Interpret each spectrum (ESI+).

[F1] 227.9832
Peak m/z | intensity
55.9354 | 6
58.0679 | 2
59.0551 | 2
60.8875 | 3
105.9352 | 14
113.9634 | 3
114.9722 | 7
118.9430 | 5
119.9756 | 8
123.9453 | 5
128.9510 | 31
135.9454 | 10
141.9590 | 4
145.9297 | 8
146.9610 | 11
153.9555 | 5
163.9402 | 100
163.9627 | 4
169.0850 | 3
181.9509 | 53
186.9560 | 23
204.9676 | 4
Likely inorganic or metal-containing ion. Retention time: 56.1 min.

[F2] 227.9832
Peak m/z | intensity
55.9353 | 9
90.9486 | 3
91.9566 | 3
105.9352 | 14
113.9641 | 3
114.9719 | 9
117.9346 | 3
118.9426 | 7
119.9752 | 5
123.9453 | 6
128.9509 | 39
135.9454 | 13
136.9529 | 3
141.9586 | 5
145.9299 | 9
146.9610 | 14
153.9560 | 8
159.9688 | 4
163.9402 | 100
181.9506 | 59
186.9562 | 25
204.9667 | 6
Likely inorganic or metal-containing ion. Retention time: 56.0 min.

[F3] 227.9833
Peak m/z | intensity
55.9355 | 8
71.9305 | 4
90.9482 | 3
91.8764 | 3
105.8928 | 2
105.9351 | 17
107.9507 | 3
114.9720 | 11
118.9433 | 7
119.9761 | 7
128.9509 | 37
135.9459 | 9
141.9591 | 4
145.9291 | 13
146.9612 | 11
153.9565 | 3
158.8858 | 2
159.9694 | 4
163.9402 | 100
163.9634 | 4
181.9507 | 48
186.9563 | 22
Likely inorganic or metal-containing ion. Retention time: 56.5 min.

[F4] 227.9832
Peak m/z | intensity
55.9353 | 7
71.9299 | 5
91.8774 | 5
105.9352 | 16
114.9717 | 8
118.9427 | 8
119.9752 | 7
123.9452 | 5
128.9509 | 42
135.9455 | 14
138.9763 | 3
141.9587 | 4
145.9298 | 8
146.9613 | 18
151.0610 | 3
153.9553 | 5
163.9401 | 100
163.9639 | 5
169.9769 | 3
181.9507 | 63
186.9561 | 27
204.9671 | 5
Likely inorganic or metal-containing ion. Retention time: 56.0 min.

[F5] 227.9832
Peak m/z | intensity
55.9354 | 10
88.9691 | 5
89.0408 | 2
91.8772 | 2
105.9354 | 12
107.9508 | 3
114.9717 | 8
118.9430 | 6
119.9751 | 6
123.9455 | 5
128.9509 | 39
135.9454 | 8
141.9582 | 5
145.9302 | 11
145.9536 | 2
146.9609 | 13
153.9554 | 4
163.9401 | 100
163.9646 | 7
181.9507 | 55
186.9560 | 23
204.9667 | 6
Likely inorganic or metal-containing ion. Retention time: 56.2 min.

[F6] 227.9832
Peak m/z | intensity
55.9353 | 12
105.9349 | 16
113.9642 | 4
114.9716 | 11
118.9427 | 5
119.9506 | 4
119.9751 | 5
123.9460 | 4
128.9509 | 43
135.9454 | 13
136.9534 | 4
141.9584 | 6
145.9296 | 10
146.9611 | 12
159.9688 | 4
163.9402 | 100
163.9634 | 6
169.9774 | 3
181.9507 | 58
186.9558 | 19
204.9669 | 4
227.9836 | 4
Likely inorganic or metal-containing ion. Retention time: 56.3 min.

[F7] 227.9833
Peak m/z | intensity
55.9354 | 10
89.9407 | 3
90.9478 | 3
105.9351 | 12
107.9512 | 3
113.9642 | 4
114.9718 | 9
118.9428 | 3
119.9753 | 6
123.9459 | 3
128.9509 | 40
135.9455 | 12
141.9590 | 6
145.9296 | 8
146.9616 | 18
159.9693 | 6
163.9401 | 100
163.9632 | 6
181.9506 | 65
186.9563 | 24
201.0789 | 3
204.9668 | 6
Likely inorganic or metal-containing ion. Retention time: 56.0 min.

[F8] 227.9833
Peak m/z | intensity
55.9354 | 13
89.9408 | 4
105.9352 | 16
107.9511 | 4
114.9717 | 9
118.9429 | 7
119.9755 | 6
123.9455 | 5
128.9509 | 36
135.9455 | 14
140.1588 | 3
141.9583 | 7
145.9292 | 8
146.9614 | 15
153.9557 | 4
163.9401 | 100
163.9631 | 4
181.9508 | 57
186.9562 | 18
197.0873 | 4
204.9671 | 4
Likely inorganic or metal-containing ion. Retention time: 56.2 min.

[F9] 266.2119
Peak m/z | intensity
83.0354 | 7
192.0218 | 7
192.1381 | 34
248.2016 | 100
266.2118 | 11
Likely formula C16H27NO2 ([M+H]+, ion C16H28NO2+). Retention time: 56.1 min.
Peak formulas, by exact mass: 266.2118: precursor; 248.2016: C16H26NO+ loss of H2O; 192.1381: C12H18NO+ loss of C4H10O
Candidates for C16H27NO2 [M+H]+, with the chance of each: CCCCNc1cc(OC)cc(C(O)CCCC)c1 (in silico) 14%; CCCCC(C)C=C1CC(C)(O)C2CCCN2C1=O 4%; CC1CC23C4CCCN2CCCC3C(CC4O)C1O 4%; CCCCNc1cc(CCCC(C)O)cc(OC)c1 (in silico) 3%; not listed 75%

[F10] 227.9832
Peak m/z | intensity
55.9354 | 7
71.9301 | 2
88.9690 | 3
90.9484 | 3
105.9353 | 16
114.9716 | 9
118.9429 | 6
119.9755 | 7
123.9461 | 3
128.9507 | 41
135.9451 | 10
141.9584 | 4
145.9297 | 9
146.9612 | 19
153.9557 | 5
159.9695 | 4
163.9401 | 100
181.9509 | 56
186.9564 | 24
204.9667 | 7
Likely inorganic or metal-containing ion. Retention time: 56.5 min.

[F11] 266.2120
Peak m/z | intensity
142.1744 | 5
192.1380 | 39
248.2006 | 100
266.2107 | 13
Likely formula C16H27NO2 ([M+H]+, ion C16H28NO2+). Retention time: 56.4 min.
Peak formulas, by exact mass: 266.2107: precursor; 248.2006: C16H26NO+ loss of H2O; 192.1380: C12H18NO+ loss of C4H10O
Candidates for C16H27NO2 [M+H]+, with the chance of each: CCCCNc1cc(OC)cc(C(O)CCCC)c1 (in silico) 14%; CC1CC23C4CCCN2CCCC3C(CC4O)C1O 4%; CCCCNc1cc(CCCC(C)O)cc(OC)c1 (in silico) 3%; not listed 79%

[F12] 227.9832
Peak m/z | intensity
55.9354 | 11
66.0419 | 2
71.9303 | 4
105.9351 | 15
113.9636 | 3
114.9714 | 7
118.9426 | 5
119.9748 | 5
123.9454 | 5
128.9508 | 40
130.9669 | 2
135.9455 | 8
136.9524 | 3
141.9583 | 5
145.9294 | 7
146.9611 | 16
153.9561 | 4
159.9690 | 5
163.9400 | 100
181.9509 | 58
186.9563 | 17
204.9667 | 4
Likely inorganic or metal-containing ion. Retention time: 56.1 min.

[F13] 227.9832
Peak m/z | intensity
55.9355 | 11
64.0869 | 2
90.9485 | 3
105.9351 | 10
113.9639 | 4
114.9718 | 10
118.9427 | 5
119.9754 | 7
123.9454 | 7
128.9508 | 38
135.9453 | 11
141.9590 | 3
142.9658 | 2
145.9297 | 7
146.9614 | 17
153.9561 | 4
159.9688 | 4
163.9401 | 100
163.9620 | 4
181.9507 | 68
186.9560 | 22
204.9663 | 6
Likely inorganic or metal-containing ion. Retention time: 56.4 min.

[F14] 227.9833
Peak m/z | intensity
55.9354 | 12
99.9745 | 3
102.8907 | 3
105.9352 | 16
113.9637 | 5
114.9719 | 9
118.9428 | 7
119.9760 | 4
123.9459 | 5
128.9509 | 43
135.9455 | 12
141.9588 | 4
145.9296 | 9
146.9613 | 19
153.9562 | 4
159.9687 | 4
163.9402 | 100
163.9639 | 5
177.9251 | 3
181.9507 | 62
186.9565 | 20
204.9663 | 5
Likely inorganic or metal-containing ion. Retention time: 56.3 min.

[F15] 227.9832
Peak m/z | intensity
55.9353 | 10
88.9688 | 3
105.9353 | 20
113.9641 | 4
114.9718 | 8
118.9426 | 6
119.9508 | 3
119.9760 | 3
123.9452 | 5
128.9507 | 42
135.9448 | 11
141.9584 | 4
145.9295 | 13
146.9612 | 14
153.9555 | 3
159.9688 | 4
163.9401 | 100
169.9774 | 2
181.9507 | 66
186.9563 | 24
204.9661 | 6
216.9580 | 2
Likely inorganic or metal-containing ion. Retention time: 56.2 min.

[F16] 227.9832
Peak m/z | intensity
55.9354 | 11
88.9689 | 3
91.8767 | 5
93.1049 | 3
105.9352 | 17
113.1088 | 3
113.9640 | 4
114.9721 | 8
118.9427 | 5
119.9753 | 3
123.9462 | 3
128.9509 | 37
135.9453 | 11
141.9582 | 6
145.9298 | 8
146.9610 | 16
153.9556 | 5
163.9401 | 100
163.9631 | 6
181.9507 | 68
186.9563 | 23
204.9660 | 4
Likely inorganic or metal-containing ion. Retention time: 56.4 min.

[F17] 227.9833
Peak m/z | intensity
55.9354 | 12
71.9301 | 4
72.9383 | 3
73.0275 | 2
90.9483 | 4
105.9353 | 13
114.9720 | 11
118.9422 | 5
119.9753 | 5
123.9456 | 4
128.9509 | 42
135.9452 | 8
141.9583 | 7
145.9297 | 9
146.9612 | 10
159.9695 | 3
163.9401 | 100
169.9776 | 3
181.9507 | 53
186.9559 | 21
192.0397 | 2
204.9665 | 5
Likely inorganic or metal-containing ion. Retention time: 56.4 min.

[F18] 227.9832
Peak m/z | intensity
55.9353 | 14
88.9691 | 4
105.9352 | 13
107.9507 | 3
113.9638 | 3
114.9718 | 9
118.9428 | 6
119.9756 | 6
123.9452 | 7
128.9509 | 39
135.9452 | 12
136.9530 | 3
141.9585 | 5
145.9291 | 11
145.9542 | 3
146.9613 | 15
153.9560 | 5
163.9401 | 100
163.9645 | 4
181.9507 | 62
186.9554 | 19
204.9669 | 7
Likely inorganic or metal-containing ion. Retention time: 56.1 min.

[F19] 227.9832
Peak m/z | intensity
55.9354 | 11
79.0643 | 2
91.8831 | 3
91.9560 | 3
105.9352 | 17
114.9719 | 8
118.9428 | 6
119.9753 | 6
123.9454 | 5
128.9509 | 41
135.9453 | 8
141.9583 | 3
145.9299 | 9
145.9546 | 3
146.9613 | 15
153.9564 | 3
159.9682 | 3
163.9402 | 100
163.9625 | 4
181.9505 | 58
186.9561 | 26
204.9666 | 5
Likely inorganic or metal-containing ion. Retention time: 56.1 min.

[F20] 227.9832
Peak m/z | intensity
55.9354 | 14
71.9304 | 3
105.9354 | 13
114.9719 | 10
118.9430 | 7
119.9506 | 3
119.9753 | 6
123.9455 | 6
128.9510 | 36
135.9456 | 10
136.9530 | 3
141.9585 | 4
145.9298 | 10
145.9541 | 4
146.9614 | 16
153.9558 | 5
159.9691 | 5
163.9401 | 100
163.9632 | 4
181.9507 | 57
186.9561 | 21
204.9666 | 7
Likely inorganic or metal-containing ion. Retention time: 56.3 min.

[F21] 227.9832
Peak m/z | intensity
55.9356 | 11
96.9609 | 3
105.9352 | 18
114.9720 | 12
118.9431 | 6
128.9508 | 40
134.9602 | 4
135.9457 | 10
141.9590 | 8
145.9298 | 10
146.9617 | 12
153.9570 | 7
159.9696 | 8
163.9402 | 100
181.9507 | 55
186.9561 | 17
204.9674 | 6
Likely inorganic or metal-containing ion. Retention time: 56.4 min.

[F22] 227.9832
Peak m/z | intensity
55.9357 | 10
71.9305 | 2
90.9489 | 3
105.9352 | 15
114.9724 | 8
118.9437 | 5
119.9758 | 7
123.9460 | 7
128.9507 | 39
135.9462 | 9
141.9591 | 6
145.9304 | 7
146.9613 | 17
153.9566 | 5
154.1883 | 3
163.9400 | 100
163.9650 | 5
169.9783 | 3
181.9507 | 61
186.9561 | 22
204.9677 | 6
Likely inorganic or metal-containing ion. Retention time: 56.2 min.

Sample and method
Organism: Streptomyces coelicolor
Mass spectrometer: Diones UltiMate 3000
Preparation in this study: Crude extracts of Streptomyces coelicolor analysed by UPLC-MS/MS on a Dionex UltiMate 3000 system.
Dataset: Streptomyces data August 2019
Tags: Streptomyces
Repository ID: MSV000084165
